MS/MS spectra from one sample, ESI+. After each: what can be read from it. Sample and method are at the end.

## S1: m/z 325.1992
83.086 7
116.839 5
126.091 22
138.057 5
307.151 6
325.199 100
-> Fragments with one fitting formula: 126.091 C7H12NO+, 83.086 C6H11+. Observed at 2.9 min.

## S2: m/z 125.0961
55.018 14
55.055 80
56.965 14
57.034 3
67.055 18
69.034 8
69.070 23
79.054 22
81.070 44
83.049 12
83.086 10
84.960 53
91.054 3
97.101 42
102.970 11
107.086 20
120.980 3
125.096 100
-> Ion C8H13O+, likely [M+H]+ of C8H12O; structure open. Observed at 3.2 min.
Assigned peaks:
m/z 55.018 C3H3O+
m/z 55.055 C4H7+
m/z 57.034 C3H5O+
m/z 67.055 C5H7+
m/z 69.034 C4H5O+
m/z 69.070 C5H9+
m/z 79.054 C6H7+
m/z 81.070 C6H9+
m/z 83.049 C5H7O+
m/z 83.086 C6H11+
m/z 97.101 C7H13+
m/z 107.086 C8H11+
m/z 125.096 C8H13O+ (precursor)

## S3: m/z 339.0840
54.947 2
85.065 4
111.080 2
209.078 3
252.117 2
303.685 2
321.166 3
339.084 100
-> Tentative composition C17H16NaO6+. This scan alone may not settle the call. Observed at 3.2 min.

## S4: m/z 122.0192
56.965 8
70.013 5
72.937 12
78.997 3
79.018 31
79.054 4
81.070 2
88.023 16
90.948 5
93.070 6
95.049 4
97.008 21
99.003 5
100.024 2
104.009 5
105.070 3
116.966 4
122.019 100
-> Mass differences fit H2O to 104.009. Observed at 3.1 min.

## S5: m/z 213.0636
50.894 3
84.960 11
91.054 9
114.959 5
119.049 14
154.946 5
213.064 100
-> Ion C10H10N2NaO2+, likely [M+Na]+ of C10H10N2O2; structure open. Another ion of the same compound would help confirm this. Observed at 2.8 min.
Assigned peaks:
m/z 91.054 C7H7+
m/z 119.049 C8H7O+
m/z 213.064 C10H10N2NaO2+ (precursor)

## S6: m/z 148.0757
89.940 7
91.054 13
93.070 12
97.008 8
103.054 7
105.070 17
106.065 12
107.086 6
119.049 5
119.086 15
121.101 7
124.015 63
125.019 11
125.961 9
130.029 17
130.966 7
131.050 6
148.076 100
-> The ion is C9H10NO+. Observed at 2.9 min.

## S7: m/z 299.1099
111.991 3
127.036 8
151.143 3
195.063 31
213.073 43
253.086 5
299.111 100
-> Likely 3R-[3R-(3R-Hydroxybutyryloxy)-butyryloxy)buteric acid, CC(O)CC(=O)OC(C)CC(=O)OC(C)CC(=O)O (C12H20O7, [M+Na]+). Observed at 3.0 min.
Chance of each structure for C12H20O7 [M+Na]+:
3R-[3R-(3R-Hydroxybutyryloxy)-butyryloxy)buteric acid, CC(O)CC(=O)OC(C)CC(=O)OC(C)CC(=O)O, p=0.71
none of these, p=0.29
Assigned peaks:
m/z 127.036 C4H8NaO3+
m/z 195.063 C8H12NaO4+
m/z 213.073 C8H14NaO5+
m/z 299.111 C12H20NaO7+ (precursor)

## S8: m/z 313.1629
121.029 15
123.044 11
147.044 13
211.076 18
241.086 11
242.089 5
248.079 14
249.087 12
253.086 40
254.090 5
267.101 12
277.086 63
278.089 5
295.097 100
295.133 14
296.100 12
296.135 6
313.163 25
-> The ion is C19H22NO3+. The selected precursor is its M+1 isotope peak. Observed at 3.1 min.

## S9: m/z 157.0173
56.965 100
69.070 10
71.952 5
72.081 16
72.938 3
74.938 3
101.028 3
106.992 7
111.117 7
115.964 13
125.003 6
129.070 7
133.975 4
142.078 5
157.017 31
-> Likely inorganic or metal-containing ion. Observed at 3.2 min.

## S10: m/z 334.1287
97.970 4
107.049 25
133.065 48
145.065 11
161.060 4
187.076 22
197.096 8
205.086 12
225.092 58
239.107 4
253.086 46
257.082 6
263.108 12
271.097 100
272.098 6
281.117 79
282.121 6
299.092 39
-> Ion C17H20NO6+, likely [M+NH4]+ of C17H16O6; structure open. Observed at 3.2 min.
Assigned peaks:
m/z 107.049 C7H7O+
m/z 133.065 C9H9O+
m/z 145.065 C10H9O+
m/z 161.060 C10H9O2+
m/z 187.076 C12H11O2+
m/z 197.096 C14H13O+
m/z 205.086 C12H13O3+
m/z 225.092 C15H13O2+
m/z 239.107 C16H15O2+
m/z 253.086 C16H13O3+
m/z 271.097 C16H15O4+
m/z 299.092 C17H15O5+

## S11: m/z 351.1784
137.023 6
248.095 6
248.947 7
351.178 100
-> Tentative composition C17H28NaO6+. This scan alone may not settle the call. Observed at 2.9 min.

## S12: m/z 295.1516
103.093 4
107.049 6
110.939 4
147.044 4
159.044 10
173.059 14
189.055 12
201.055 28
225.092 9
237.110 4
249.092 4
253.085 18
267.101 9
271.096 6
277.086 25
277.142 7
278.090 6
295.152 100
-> Tentative composition C14H24NaO5+. Another ion of the same compound would help confirm this. Observed at 3.2 min.

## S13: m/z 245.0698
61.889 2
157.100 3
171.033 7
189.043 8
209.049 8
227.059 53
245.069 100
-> Likely metal adduct ion. Observed at 3.2 min.

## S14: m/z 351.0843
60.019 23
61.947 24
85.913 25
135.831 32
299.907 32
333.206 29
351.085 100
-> Tentative composition C18H16NaO6+. This scan alone may not settle the call. Observed at 3.1 min.

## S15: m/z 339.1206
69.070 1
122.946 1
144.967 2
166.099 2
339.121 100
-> Tentative composition C18H20NaO5+. This scan alone may not settle the call. Observed at 3.2 min.

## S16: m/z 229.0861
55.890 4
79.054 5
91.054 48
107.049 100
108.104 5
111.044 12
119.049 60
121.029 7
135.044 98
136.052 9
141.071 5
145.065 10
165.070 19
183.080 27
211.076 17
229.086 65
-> Likely O=C1C=C(C=Cc2ccc(O)cc2)C=C(O)C1 (C14H12O3, [M+H]+). Observed at 2.9 min.
Chance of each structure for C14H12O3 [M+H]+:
O=C1C=C(C=Cc2ccc(O)cc2)C=C(O)C1, p=0.75
none of these, p=0.25
Assigned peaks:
m/z 79.054 C6H7+
m/z 91.054 C7H7+ benzyl/tropylium
m/z 107.049 C7H7O+
m/z 111.044 C6H7O2+
m/z 119.049 C8H7O+
m/z 121.029 C7H5O2+
m/z 135.044 C8H7O2+
m/z 141.071 C11H9+
m/z 145.065 C10H9O+
m/z 165.070 C13H9+
m/z 183.080 C13H11O+
m/z 211.076 C14H11O2+
m/z 229.086 C14H13O3+ (precursor)

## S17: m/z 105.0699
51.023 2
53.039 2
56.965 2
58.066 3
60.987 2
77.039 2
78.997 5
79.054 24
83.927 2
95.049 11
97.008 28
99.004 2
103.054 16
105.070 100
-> The ion is C8H9+. Observed at 2.9 min.

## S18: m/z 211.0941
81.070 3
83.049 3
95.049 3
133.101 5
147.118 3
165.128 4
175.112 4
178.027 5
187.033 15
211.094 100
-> Tentative composition C9H16NaO4+. This scan alone may not settle the call. Observed at 3.2 min.

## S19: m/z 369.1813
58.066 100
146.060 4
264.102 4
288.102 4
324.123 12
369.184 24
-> Ion C21H25N2O4+, likely [M+H]+ of C21H24N2O4; structure open. Observed at 2.8 min.
Assigned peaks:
m/z 58.066 C3H8N+
m/z 264.102 C17H14NO2+
m/z 288.102 C19H14NO2+
m/z 324.123 C19H18NO4+
m/z 369.184 C21H25N2O4+ (precursor)

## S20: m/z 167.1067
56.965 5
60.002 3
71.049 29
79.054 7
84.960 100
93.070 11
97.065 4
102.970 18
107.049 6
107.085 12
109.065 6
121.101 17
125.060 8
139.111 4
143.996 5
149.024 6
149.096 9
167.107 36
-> The ion is C10H15O2+. Observed at 3.0 min.

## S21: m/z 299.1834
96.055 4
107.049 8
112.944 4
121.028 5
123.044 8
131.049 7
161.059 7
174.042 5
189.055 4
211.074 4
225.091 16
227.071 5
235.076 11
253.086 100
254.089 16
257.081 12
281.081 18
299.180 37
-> Fragments with one fitting formula: 123.044 C7H7O2+, 107.049 C7H7O+. Observed at 3.2 min.

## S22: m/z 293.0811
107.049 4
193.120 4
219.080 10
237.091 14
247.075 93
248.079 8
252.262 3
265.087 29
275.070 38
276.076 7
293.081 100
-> Ion C18H13O4+, likely [M+H]+ of C18H12O4; structure open. Observed at 3.1 min.
Chance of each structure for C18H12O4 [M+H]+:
Polyporic acid, O=C1C(O)=C(c2ccccc2)C(=O)C(O)=C1c1ccccc1, p=0.47
Tanshinol A, Cc1coc2c1C(=O)C(=O)c1c-2ccc2c(CO)cccc12, p=0.16
2,3-dihydroxy-2,3-dihydrochrysene-1,4-dione, O=C1c2ccc3c(ccc4ccccc43)c2C(=O)C(O)C1O, p=0.05
none of these, p=0.32
Assigned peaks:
m/z 107.049 C7H7O+
m/z 219.080 C16H11O+
m/z 237.091 C16H13O2+
m/z 247.075 C17H11O2+
m/z 265.087 C17H13O3+
m/z 275.070 C18H11O3+
m/z 293.081 C18H13O4+ (precursor)

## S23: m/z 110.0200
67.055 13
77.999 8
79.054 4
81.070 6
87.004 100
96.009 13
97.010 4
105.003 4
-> Probably not a sample metabolite as such: magnesium adduct ion, MgC2H4N3O+. This scan alone may not settle the call. Observed at 2.8 min.

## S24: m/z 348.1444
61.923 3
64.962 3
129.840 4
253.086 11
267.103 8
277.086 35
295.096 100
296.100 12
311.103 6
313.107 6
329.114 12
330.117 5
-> Ion C18H22NO6+, likely [M+NH4]+ of C18H18O6; structure open. Observed at 3.1 min.
Chance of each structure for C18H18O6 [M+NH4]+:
O=C(O)CCc1ccc(O)c(-c2cc(CCC(=O)O)ccc2O)c1, p=0.12
none of these, p=0.88
Assigned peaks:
m/z 253.086 C16H13O3+
m/z 277.086 C18H13O3+
m/z 295.096 C18H15O4+
m/z 313.107 C18H17O5+

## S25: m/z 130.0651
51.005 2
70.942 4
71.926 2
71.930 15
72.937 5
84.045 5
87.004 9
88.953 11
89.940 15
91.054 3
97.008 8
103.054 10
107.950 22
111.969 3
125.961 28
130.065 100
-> Tentative composition C9H8N+. Observed at 3.1 min.

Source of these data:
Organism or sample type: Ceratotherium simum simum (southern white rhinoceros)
Instrument: Q Exactive
Study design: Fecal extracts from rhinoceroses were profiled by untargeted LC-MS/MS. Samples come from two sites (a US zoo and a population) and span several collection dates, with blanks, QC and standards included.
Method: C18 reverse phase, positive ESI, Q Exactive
Sex: male
Extract: methanol-water (1:1)
Material: feces
Health: healthy
Study: SD Zoo - Rhino fecal samples 2019
Tags: Rhino, fecal
